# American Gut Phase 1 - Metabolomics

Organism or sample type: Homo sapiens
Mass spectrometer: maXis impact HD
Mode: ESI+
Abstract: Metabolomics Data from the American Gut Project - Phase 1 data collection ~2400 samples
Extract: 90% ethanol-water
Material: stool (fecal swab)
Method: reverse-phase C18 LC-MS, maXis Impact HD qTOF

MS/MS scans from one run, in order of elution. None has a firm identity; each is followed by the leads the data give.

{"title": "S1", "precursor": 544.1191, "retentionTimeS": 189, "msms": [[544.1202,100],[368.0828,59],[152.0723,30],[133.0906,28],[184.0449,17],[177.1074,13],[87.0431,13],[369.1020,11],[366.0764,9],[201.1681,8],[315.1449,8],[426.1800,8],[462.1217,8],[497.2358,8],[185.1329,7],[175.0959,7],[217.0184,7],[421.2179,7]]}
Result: Likely COc1ccnc(CSc2nc3cc(OC(F)F)ccc3n2C2OC(C(=O)O)C(O)C(O)C2O)c1OC (C22H23F2N3O9S, [M+H]+). Estimated probability 0.71.
Annotated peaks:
544.1202 = C22H24F2N3O9S+ (precursor)
369.1020 = C20H15F2N2O3+ (loss of C2H9NO6S)
368.0828 = C19H12F2N3O3+ (loss of C3H12O6S)
185.1329 = C11H18FO+
184.0449 = C4H10NO7+
175.0959 = C8H15O4+
87.0431 = C4H7O2+
Structure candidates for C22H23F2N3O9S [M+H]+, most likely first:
COc1ccnc(CSc2nc3cc(OC(F)F)ccc3n2C2OC(C(=O)O)C(O)C(O)C2O)c1OC, p=71%
something else, p=29%

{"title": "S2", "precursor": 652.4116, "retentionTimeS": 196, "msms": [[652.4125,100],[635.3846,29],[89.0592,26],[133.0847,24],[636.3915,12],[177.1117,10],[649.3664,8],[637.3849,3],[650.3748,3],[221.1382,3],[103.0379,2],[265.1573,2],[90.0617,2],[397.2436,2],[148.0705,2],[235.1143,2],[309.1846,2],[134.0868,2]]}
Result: Likely HO-PEG14-OH, OCCOCCOCCOCCOCCOCCOCCOCCOCCOCCOCCOCCOCCOCCO (C28H58O15, [M+NH4]+). Estimated probability 0.82.
Annotated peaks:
652.4125 = C28H62NO15+ (precursor)
635.3846 = C28H59O15+ (loss of NH3)
309.1846 = C21H25O2+
265.1573 = C19H21O+
221.1382 = C10H21O5+ from *CCOCCOCCOCCOCCO
177.1117 = C8H17O4+ from *CCOCCOCCOCCO
133.0847 = C6H13O3+ from *CCOCCOCCO
103.0379 = C4H7O3+
89.0592 = C4H9O2+ from *CCOCCO
Structure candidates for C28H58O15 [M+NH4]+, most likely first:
HO-PEG14-OH, OCCOCCOCCOCCOCCOCCOCCOCCOCCOCCOCCOCCOCCOCCO, p=82%
something else, p=18%

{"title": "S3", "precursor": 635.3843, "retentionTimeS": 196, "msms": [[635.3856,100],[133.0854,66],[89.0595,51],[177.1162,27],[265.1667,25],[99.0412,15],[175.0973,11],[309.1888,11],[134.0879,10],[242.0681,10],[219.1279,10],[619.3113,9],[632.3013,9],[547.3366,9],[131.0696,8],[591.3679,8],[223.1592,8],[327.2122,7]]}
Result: Ion formula C28H59O15+; adduct and structure open. This scan alone may not settle the call.

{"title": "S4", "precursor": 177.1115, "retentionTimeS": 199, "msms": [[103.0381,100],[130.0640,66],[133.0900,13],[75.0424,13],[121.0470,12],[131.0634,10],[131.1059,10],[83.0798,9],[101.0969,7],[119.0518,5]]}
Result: Ion formula C8H17O4+; adduct and structure open. This scan alone may not settle the call.

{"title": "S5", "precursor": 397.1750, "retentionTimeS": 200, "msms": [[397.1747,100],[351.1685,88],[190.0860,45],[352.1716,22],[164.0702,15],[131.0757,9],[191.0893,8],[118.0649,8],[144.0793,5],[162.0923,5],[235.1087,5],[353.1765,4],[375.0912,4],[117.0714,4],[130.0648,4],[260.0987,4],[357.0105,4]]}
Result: Likely Benazeprilat, O=C(O)CN1C(=O)C(NC(CCc2ccccc2)C(=O)O)CCc2ccccc21 or a close isomer (C22H24N2O5, [M+H]+). This scan alone may not settle the call. Estimated probability 0.75.
Annotated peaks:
397.1747 = C22H25N2O5+ (precursor)
351.1685 = C21H23N2O3+ (loss of CH2O2)
190.0860 = C11H12NO2+
164.0702 = C9H10NO2+
144.0793 = C10H10N+
130.0648 = C9H8N+
118.0649 = C8H8N+
Structure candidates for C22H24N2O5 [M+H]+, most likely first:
Benazeprilat, O=C(O)CN1C(=O)C(NC(CCc2ccccc2)C(=O)O)CCc2ccccc21, p=47%
something else, p=53%

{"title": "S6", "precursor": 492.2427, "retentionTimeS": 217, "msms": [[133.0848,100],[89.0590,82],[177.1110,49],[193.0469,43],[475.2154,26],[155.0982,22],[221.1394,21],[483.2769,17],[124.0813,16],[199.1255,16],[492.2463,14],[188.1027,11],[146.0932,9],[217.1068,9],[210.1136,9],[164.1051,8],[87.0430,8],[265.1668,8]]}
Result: Ion formula probably C22H38NO11+. Estimated probability 0.56.
Annotated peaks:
492.2463 = C22H38NO11+ (precursor)
475.2154 = C22H35O11+ (loss of NH3)
221.1394 = C13H19NO2+•
217.1068 = C10H17O5+
177.1110 = C8H17O4+
133.0848 = C6H13O3+
89.0590 = C4H9O2+
87.0430 = C4H7O2+

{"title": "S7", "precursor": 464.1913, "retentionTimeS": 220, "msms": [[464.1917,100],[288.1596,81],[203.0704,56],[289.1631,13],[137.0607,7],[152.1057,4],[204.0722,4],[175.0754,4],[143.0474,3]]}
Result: Ion formula C23H30NO9+; adduct and structure open.

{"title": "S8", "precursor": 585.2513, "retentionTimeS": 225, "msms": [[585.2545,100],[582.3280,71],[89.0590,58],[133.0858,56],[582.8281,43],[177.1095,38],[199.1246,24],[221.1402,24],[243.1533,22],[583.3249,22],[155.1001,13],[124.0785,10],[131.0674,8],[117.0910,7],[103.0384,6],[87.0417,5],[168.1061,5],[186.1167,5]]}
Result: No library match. Formula: undetermined. By mass alone: 133.0858 C6H13O3+, 117.0910 C6H13O2+, 103.0384 C4H7O3+, 89.0590 C4H9O2+.

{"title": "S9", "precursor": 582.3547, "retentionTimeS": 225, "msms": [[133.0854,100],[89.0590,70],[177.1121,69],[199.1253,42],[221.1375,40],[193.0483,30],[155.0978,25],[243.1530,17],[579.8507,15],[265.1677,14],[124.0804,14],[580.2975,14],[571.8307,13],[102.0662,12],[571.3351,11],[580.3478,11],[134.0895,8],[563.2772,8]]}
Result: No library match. Formula: undetermined. By mass alone: 133.0854 C6H13O3+, 89.0590 C4H9O2+.

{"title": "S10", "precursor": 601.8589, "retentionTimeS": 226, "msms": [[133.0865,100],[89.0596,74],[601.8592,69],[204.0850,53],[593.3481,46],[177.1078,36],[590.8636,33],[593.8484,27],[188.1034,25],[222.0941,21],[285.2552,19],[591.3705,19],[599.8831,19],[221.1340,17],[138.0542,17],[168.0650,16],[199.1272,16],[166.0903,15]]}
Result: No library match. Formula: undetermined. By mass alone: 168.0650 C8H10NO3+, 138.0542 C7H8NO2+, 89.0596 C4H9O2+.

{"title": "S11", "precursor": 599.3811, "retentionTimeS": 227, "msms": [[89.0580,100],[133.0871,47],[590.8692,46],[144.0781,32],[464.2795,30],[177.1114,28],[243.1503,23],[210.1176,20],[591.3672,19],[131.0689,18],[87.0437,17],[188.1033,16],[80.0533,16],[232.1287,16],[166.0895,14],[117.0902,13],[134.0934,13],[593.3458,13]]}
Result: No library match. Formula: undetermined. By mass alone: 87.0437 C4H7O2+.

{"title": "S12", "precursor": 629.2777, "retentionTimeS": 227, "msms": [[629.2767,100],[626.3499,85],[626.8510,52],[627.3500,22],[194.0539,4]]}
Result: Ion formula C28H46NaO14+; adduct and structure open. Another ion of the same compound would help confirm this. Much of the strong signal is not assigned to this ion.

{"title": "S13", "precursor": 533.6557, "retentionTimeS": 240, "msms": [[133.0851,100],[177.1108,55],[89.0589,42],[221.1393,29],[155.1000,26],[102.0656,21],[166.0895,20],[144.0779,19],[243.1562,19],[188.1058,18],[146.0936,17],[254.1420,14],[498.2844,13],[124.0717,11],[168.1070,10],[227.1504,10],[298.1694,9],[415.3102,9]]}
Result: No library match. Formula: undetermined. By mass alone: 102.0656 C3H8N3O+, 89.0589 C4H9O2+.

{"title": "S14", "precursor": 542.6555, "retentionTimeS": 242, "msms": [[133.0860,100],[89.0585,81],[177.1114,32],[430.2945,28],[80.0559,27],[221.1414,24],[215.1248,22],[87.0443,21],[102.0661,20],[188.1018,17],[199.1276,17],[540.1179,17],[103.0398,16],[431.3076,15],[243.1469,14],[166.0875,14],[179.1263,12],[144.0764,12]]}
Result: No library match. Formula: undetermined. By mass alone: 144.0764 C5H10N3O2+, 133.0860 C6H13O3+, 87.0443 C4H7O2+.

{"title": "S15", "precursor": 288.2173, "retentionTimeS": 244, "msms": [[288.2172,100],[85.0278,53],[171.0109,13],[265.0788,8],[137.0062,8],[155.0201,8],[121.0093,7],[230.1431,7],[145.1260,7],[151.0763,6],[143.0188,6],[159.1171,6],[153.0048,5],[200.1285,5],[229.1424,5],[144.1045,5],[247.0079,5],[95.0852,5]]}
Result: Ion formula C15H30NO4+; adduct and structure open.

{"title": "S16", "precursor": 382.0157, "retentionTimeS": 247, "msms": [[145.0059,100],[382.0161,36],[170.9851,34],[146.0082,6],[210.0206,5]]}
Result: Likely 5'-Carboxy meloxicam, CN1C(C(=O)Nc2ncc(C(=O)O)s2)=C(O)c2ccccc2S1(=O)=O (C14H11N3O6S2, [M+H]+). Estimated probability 0.79.
Annotated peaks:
382.0161 = C14H12N3O6S2+ (precursor)
210.0206 = C9H8NO3S+ from *C1=C(O)c2ccccc2S(=O)(=O)N1C
170.9851 = C5H3N2O3S+ from *C(=O)Nc1ncc(C(=O)O)s1
145.0059 = C4H5N2O2S+ from *Nc1ncc(C(=O)O)s1
Structure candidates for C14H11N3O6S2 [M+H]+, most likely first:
5'-Carboxy meloxicam, CN1C(C(=O)Nc2ncc(C(=O)O)s2)=C(O)c2ccccc2S1(=O)=O, p=79%
something else, p=21%

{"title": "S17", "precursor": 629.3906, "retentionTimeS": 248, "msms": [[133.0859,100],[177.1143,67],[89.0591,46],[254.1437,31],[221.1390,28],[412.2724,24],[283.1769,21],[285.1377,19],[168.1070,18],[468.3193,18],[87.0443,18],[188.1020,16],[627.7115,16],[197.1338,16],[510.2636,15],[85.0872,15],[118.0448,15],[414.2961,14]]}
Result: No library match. Formula: undetermined. By mass alone: 133.0859 C6H13O3+, 89.0591 C4H9O2+, 87.0443 C4H7O2+.

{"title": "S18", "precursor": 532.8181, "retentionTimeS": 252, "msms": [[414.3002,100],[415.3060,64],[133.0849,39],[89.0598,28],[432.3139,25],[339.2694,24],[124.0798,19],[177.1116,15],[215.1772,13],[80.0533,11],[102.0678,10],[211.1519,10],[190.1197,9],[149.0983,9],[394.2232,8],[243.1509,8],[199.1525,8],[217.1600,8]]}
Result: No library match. Formula: undetermined. By mass alone: 89.0598 C4H9O2+.

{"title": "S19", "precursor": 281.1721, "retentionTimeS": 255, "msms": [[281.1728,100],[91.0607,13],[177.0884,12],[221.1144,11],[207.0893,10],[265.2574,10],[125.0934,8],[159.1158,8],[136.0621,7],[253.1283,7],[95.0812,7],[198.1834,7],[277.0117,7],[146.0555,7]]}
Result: Ion formula probably C14H26NaO4+. Another ion of the same compound would help confirm this.

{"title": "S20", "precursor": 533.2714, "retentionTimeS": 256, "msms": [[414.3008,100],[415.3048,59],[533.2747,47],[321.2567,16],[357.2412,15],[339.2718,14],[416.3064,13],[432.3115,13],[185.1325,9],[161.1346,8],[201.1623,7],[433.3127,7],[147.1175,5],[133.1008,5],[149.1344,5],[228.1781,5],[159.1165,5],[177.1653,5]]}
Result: Ion formula probably C27H42NaO9+. The call may need more than this one scan.

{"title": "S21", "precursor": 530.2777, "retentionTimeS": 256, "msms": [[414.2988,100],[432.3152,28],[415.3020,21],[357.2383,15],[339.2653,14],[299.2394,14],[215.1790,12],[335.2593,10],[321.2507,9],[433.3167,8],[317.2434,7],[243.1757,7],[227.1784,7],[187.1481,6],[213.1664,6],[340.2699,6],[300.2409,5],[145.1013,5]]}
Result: Ion formula C26H44NO8S+; adduct and structure open.

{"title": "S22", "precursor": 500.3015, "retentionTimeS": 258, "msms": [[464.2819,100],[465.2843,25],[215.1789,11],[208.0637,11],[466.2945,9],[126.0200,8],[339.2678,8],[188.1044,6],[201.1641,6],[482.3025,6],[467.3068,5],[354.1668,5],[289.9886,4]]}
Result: Ion C26H46NO6S+, likely [M+H]+ of C26H45NO6S; structure open. Estimated probability 0.76.
Annotated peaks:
464.2819 = C26H42NO4S+ (loss of 2 H2O)
339.2678 = C24H35O+ (loss of C2H11NO5S)
215.1789 = C16H23+
208.0637 = C7H14NO4S+
Structure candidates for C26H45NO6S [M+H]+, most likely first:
Taurodeoxycholic acid, CC(CCC(=O)NCCS(=O)(=O)O)C1CCC2C3CCC4CC(O)CCC4(C)C3CC(O)C12C, p=26%
CC(CCC(=O)NCCS(=O)(=O)O)C1CCC2C1C(C)CC1C2C(O)CC2CC(O)CCC21C, p=3%
something else, p=71%

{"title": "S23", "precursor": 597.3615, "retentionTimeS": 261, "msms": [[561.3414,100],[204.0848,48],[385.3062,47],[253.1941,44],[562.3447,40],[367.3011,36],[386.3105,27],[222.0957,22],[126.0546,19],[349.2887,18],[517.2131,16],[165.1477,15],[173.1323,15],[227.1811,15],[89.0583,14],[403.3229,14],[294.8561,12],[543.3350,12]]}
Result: Ion formula probably C32H53O10+. Another ion of the same compound would help confirm this.

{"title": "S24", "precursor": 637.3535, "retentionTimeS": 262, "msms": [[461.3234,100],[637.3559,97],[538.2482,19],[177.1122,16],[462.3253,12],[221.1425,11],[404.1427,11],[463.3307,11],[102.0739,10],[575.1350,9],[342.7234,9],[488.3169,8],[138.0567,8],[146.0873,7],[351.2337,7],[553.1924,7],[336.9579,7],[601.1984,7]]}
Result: Ion C32H54NaO11+, likely [M+Na]+ of C32H54O11; structure open. This scan alone may not settle the call. Estimated probability 0.73.
Annotated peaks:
637.3559 = C32H54NaO11+ (precursor)
177.1122 = C8H17O4+

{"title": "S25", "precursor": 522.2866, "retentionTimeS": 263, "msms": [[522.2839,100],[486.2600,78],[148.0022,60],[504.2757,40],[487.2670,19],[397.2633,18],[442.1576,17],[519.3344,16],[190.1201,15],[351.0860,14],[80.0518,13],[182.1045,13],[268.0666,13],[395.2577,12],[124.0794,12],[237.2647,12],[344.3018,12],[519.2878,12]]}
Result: Ion formula C26H45NNaO6S+; adduct and structure open.
